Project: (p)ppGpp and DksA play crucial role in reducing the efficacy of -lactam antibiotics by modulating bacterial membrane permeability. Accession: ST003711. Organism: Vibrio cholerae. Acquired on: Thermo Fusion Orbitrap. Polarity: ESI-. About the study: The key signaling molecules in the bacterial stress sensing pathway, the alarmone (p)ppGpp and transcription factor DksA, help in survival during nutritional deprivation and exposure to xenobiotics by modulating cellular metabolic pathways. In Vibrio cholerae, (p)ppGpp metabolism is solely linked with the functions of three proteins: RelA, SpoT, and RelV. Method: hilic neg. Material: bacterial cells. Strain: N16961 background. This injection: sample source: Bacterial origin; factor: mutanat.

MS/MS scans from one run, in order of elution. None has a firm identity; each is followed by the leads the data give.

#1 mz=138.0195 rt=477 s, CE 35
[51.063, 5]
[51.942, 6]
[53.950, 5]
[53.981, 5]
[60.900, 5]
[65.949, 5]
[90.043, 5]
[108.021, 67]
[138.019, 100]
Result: Ion C6H4NO3-, likely [M-H]- of C6H5NO3; structure open.

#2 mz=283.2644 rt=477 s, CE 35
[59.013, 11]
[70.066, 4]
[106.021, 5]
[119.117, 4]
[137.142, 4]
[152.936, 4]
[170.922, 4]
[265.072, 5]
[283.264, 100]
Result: Ion formula C18H35O2-; adduct and structure open.

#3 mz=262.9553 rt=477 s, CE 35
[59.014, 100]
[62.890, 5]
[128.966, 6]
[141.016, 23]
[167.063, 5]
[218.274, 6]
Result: Likely salt cluster ion: C4H4O6ClF3Na-.
